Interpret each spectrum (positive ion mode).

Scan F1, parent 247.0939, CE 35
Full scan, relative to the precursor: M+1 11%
{"msms": {"247.094": [18, "precursor"],"136.062": [100, "C5H6N5+"]}}
Best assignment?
Likely formula C10H10N6O2 ([M+H]+, ion C10H11N6O2+). A better scan would help confirm this. Confidence 0.90. RT = 168 s.
Possible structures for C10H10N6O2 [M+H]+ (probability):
  Nc1ncnc2c1ncn2C1CCC(=O)NC1=O (in silico) (8%)
  O=C1CCC(C(=O)Nc2ncnc3nc[nH]c23)N1 (in silico) (3%)
  not listed (89%)

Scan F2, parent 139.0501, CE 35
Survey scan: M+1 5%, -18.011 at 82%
{"msms": {"139.050": [5, "precursor"],"121.040": [100, "C6H5N2O+"],"93.045": [35, "C5H5N2+"],"66.034": [5, "C4H4N+"]}}
Which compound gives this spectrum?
Tentatively Urocanic acid, O=C(O)C=Cc1cnc[nH]1 (C6H6N2O2, [M+H]+). Class: Azoles. Confidence 0.62. RT = 168 s.
Possible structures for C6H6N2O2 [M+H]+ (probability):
  Urocanic acid, O=C(O)C=Cc1cnc[nH]1 (62%)
  not listed (38%)

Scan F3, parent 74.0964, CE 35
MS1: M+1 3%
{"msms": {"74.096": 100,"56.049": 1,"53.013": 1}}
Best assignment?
Ion formula probably C4H12N+. A better scan would help confirm this. RT = 169 s

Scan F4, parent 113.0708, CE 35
{"msms": {"113.071": [50, "precursor"],"96.081": 10,"95.060": [27, "C5H7N2+"],"86.060": [46, "C4H8NO+"],"84.081": 11,"83.060": [100, "C4H7N2+"],"70.065": [9, "C4H8N+"],"69.070": 9,"69.045": [12, "C3H5N2+"],"68.049": [17, "C4H6N+"],"59.049": [11, "C3H7O+"],"58.065": [17, "C3H8N+"],"56.049": [13, "C3H6N+"],"54.034": [18, "C3H4N+"]}}
What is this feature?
Likely formula C5H8N2O ([M+H]+, ion C5H9N2O+). Confidence 0.84. The spectrum may be mixed. RT = 170 s

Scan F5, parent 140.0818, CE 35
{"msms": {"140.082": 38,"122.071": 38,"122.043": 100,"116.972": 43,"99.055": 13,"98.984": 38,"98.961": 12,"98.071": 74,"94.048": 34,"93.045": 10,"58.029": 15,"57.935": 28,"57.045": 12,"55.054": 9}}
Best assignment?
Likely formula C6H9N3O ([M+H]+, ion C6H10N3O+). Much of the strong signal is not assigned to this ion. The spectrum may be mixed. RT = 171 s

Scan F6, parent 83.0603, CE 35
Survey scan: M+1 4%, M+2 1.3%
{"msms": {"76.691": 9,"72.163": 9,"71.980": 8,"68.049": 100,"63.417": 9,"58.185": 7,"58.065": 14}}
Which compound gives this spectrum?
Composition C4H7N2+; not identified further. May be an in-source fragment. RT = 173 s

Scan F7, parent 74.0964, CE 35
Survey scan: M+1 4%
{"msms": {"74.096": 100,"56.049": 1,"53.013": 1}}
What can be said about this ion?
Ion formula probably C4H12N+. A better scan would help confirm this. RT = 174 s

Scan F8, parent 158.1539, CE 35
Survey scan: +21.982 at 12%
{"msms": {"158.154": [100, "precursor"],"143.073": 2,"123.117": [7, "C9H15+"],"115.054": 1,"104.043": 1,"102.091": [6, "C5H12NO+"],"95.085": [3, "C7H11+"],"87.055": 4,"85.065": [9, "C5H9O+"],"81.070": [4, "C6H9+"],"67.054": 1,"58.065": [40, "C3H8N+"],"57.070": [7, "C4H9+"],"55.054": 1}}
What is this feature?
Tentatively 2,2,6,6-Tetramethyl-4-piperidinol, CC1(C)CC(O)CC(C)(C)N1 (C9H19NO, [M+H]+). Confidence 0.56. RT = 177 s.
Possible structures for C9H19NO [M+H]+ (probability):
  2,2,6,6-Tetramethyl-4-piperidinol, CC1(C)CC(O)CC(C)(C)N1 (56%)
  not listed (44%)

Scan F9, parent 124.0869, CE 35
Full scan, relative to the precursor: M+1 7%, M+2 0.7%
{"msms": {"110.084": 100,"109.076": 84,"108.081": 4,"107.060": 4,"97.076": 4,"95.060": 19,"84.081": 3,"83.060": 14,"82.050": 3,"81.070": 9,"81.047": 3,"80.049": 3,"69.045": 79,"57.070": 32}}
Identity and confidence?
Composition C6H10N3+; not identified further. RT = 179 s

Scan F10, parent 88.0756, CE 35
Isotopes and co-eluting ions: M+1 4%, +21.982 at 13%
{"msms": {"88.076": [100, "precursor"],"70.065": [23, "C4H8N+"],"59.049": [5, "C3H7O+"]}}
What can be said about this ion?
Likely formula C4H9NO ([M+H]+, ion C4H10NO+). A better scan would help confirm this. Confidence 0.75. RT = 181 s.
Possible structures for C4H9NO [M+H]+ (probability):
  2-(1-Aziridinyl)ethanol, OCCN1CC1 (24%)
  2-aminobut-3-en-2-ol, C=CC(C)(N)O (5%)
  (1-methylaziridin-2-yl)methanol, CN1CC1CO (4%)
  not listed (67%)

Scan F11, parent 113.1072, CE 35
{"msms": {"113.107": [100, "precursor"],"96.081": [3, "C6H10N+"],"95.060": 7,"86.060": 16,"84.081": [4, "C5H10N+"],"83.060": [17, "C4H7N2+"],"71.060": [3, "C3H7N2+"],"70.065": [4, "C4H8N+"],"69.045": [5, "C3H5N2+"],"68.049": [4, "C4H6N+"],"59.049": 4,"58.065": [6, "C3H8N+"],"56.049": [4, "C3H6N+"],"54.034": [5, "C3H4N+"]}}
Best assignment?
[M+H]+ of C6H12N2; a weak lead is 1,4-Diazabicyclo[2.2.2]octane, C1CN2CCN1CC2 or something close to it. Confidence 0.55. The spectrum may be mixed. RT = 181 s.
Possible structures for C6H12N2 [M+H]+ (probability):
  1,4-Diazabicyclo[2.2.2]octane, C1CN2CCN1CC2 (40%)
  not listed (60%)

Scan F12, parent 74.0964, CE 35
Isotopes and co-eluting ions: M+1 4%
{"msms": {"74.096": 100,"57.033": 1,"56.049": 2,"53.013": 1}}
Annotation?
Ion formula probably C4H12N+. RT = 183 s

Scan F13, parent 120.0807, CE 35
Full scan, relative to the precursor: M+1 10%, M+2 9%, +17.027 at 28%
{"msms": {"120.081": [100, "precursor"],"110.060": 8,"105.057": [3, "C7H7N+•"],"105.045": 5,"104.050": [3, "C7H6N+"],"102.091": 4,"96.995": 4,"95.049": 14,"93.070": [3, "C7H9+"],"92.049": [6, "C6H6N+"],"91.054": [5, "C7H7+"],"80.049": [3, "C5H6N+"],"77.038": [6, "C6H5+"],"65.038": [5, "C5H5+"]}}
Identity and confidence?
Composition C8H10N+; not identified further. Confidence 1.00. RT = 186 s

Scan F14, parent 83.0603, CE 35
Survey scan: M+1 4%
{"msms": {"83.060": [100, "precursor"],"56.049": [14, "C3H6N+"],"55.054": 1,"50.713": 2}}
Which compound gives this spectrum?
Likely formula C4H6N2 ([M+H]+, ion C4H7N2+). Confidence 0.97. RT = 187 s.
Possible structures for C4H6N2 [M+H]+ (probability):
  Fomepizole, Cc1cn[nH]c1 (24%)
  4-methylimidazole, Cc1cnc[nH]1 (6%)
  N-methylpyrazole, Cn1cccn1 (3%)
  not listed (67%)

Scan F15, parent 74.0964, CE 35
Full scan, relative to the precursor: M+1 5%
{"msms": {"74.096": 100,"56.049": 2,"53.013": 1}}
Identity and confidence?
Ion formula probably C4H12N+. A better scan would help confirm this. RT = 188 s

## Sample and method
Organism or sample type: Homo sapiens
Mass spectrometer: Thermo Orbitrap Fusion Lumos Tribrid
This injection: material: pre-infusion CD19 CAR-T cells; method: HILIC positive mode; clinical group: leukemia; sample source: CAR-T cells; outcome: Short term responders
Project: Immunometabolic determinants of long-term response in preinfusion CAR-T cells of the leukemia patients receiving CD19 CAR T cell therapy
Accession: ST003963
